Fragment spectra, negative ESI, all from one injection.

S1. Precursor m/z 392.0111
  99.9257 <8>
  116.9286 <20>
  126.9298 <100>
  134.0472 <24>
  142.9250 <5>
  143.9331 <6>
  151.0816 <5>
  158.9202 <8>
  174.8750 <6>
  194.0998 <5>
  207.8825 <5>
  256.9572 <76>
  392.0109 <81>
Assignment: Likely inorganic or metal-containing ion. Confidence 0.80. Retention 240 s. Collision energy 40.

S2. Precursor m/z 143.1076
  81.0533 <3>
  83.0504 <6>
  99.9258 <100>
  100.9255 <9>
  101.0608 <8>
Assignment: Likely formula C8H16O2 ([M-H]-, ion C8H15O2-). Much of the strong signal is not assigned to this ion. Retention 240 s. Collision energy 40.

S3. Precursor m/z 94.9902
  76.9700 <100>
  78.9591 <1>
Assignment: Tentative composition CH4O3P-. Much of the strong signal is not assigned to this ion. The spectrum may be mixed. Retention 241 s. Collision energy 40.

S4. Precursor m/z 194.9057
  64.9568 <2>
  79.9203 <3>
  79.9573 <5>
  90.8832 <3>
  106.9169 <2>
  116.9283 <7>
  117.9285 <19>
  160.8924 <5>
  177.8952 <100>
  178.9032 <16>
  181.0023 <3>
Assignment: Likely inorganic or metal-containing ion. Confidence 0.80. Retention 241 s. Collision energy 40.

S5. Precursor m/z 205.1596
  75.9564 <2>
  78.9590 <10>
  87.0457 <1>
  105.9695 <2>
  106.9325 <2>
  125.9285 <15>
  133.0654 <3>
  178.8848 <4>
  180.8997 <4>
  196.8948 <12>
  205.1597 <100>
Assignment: Tentative composition C14H21O-. This spectrum alone may not be enough to confirm it. Retention 241 s. Collision energy 40.

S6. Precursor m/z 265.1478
  96.9600 <100> = HO4S-
  179.0541 <2>
  227.2465 <10>
  265.1474 <87> = C12H25O4S- (precursor)
Assignment: Likely formula C12H26O4S ([M-H]-, ion C12H25O4S-). Confidence 0.84. Retention 242 s. Collision energy 40.
Ranked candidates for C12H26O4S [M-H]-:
  Dodecyl sulfate, CCCCCCCCCCCCOS(=O)(=O)O 30%
  dodecan-5-yl hydrogen sulfate, CCCCCCCC(CCCC)OS(=O)(=O)O 5%
  dodecan-4-yl hydrogen sulfate, CCCCCCCCC(CCC)OS(=O)(=O)O 4%
  dodecan-6-yl hydrogen sulfate, CCCCCCC(CCCCC)OS(=O)(=O)O 3%
  other 58%

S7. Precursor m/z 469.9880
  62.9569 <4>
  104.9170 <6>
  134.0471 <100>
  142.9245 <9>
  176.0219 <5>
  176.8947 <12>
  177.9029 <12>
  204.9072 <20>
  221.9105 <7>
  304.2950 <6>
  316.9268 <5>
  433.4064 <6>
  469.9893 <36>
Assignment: Likely inorganic or metal-containing ion. Confidence 0.80. Retention 242 s. Collision energy 40.

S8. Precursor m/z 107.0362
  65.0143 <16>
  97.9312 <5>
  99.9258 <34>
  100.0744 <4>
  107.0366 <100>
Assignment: Tentative composition C4H3N4-. Possibly formed in the source. Retention 243 s. Collision energy 40.

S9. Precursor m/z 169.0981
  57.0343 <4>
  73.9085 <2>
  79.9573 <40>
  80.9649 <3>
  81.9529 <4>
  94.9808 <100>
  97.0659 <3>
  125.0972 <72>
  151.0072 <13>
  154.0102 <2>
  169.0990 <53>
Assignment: The ion is C8H13N2O2-. A better scan would help confirm this. The spectrum may be mixed. Retention 243 s. Collision energy 40.

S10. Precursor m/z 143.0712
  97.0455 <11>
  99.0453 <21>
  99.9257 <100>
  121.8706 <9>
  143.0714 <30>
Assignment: The ion is C7H11O3-. The spectrum may be mixed. Retention 243 s. Collision energy 40.

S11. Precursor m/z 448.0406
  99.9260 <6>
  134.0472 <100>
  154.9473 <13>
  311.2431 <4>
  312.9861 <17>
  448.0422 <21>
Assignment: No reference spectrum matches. No confident formula. Retention 243 s. Collision energy 40.

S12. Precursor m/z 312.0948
  134.0472 <100> = C5H4N5-
  169.9415 <8>
  183.0125 <10>
  184.0164 <11>
  245.2918 <7>
Assignment: Tentative composition C11H14N5O6-. Another ion of the same compound would help confirm this. Confidence 0.90. Retention 243 s. Collision energy 40.

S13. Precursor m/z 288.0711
  59.0091 <4>
  101.0708 <4>
  106.9977 <4>
  133.0392 <32> = C5H3N5-•
  134.0470 <100> = C5H4N5-
  156.0291 <44> = C5H3N5Na-
  174.0395 <27> = C5H5N5NaO-
  195.0300 <4>
  213.2288 <4>
  218.0293 <6> = C6H5N5NaO3-
  232.1312 <4>
  232.1538 <7>
Assignment: [M+Na-2H]- of C10H13N5O4; probably Adenosine, Nc1ncnc2c1ncn2C1OC(CO)C(O)C1O or a near isomer. Another ion of the same compound would help confirm this. Confidence 0.74. Retention 244 s. Collision energy 40.

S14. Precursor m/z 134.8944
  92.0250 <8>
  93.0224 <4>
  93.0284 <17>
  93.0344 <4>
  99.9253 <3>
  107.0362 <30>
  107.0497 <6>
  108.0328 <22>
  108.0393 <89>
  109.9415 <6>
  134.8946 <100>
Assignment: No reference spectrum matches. No confident formula. The spectrum may be mixed. Retention 244 s. Collision energy 40.

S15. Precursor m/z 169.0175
  50.9266 <1>
  57.0341 <2> = C3H5O-
  71.0138 <2> = C3H3O2-
  79.9572 <17>
  81.9531 <3>
  94.9808 <41> = CH3O3S-
  125.0971 <38>
  147.9432 <1>
  150.9886 <1>
  151.0071 <5> = C4H7O4S-
  169.0176 <100> = C4H9O5S- (precursor)
Assignment: Tentative composition C4H9O5S-. Likely class: Organic sulfonic acids and derivatives. Confidence 0.80. The spectrum may be mixed. Retention 244 s. Collision energy 40.

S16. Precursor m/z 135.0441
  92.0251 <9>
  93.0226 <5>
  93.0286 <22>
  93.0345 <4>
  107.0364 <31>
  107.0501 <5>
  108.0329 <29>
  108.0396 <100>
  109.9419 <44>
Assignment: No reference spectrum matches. No confident formula. The spectrum may be mixed. Retention 245 s. Collision energy 40.

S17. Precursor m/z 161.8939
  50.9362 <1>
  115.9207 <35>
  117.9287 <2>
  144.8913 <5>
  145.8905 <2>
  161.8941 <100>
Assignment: Likely inorganic or metal-containing ion. Confidence 0.80. Retention 246 s. Collision energy 40.

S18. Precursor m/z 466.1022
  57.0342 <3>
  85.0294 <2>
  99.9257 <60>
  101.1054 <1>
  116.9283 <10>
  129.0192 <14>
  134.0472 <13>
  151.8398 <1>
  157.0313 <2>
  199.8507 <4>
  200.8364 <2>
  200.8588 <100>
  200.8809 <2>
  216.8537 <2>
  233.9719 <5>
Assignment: Likely inorganic or metal-containing ion. Confidence 0.80. The spectrum may be mixed. Retention 246 s. Collision energy 40.

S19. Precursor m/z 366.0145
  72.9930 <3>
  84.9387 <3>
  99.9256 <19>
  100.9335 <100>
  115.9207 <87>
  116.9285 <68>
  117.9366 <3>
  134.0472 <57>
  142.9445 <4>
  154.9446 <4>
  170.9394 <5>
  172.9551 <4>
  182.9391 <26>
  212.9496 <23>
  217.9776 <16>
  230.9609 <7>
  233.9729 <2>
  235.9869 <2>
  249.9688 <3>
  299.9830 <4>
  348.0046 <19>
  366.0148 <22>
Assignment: Likely inorganic or metal-containing ion. Confidence 0.80. Retention 246 s. Collision energy 40.

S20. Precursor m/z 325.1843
  148.0029 <2>
  183.0120 <39> = C8H7O3S-
  184.0195 <5> = C8H8O3S-•
  197.0276 <7> = C9H9O3S-
  198.0351 <3>
  212.1091 <3>
  325.1846 <100> = C18H29O3S- (precursor)
Assignment: Tentatively 4-dodecan-6-ylbenzenesulfonic acid, CCCCCCC(CCCCC)c1ccc(S(=O)(=O)O)cc1 or a related isomer (C18H30O3S, [M-H]-). Likely class: Benzene and substituted derivatives. Confidence 0.52. Retention 246 s. Collision energy 40.
Ranked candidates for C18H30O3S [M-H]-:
  4-dodecan-3-ylbenzenesulfonic acid, CCCCCCCCCC(CC)c1ccc(S(=O)(=O)O)cc1 30%
  4-dodecan-2-ylbenzenesulfonic acid, CCCCCCCCCCC(C)c1ccc(S(=O)(=O)O)cc1 9%
  4-dodecan-6-ylbenzenesulfonic acid, CCCCCCC(CCCCC)c1ccc(S(=O)(=O)O)cc1 3%
  4-(4,6,8-trimethylnonan-3-yl)benzenesulfonic acid, CCC(c1ccc(S(=O)(=O)O)cc1)C(C)CC(C)CC(C)C 3%
  other 55%

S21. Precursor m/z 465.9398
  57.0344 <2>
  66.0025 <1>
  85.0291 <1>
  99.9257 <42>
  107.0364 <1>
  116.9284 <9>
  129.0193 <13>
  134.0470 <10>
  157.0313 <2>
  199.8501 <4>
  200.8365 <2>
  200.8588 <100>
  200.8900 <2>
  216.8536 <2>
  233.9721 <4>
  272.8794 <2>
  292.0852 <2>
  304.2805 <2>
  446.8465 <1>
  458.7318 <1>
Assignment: Likely inorganic or metal-containing ion. Confidence 0.80. Retention 247 s. Collision energy 40.

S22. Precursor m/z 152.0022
  79.9573 <32>
  80.9651 <9> = HO3S-
  88.0401 <3> = C3H6NO2-
  92.0224 <2>
  106.9808 <28> = C2H3O3S-
  122.0373 <37>
  134.8620 <2>
  137.0194 <7>
  152.0023 <100> = C3H6NO4S- (precursor)
Assignment: Likely formula C3H7NO4S ([M-H]-, ion C3H6NO4S-). Likely class: Organic sulfonic acids and derivatives. Confidence 0.99. The spectrum may be mixed. Retention 247 s. Collision energy 40.
Ranked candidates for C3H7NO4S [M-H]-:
  2-formamidoethanesulfonic acid, O=CNCCS(=O)(=O)O (in silico) 16%
  other 84%

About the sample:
MS platform: Thermo Q Exactive HF-X Orbitrap
Preparation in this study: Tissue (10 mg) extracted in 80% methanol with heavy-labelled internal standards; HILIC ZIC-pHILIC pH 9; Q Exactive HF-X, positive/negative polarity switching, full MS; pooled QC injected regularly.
This injection: run type: pooled QC; method: data-dependent MS/MS, negative mode; chromatography: HILIC; SeQuant ZIC- pHILIC (150 x 2.1mm,5um); material: Brain
Title: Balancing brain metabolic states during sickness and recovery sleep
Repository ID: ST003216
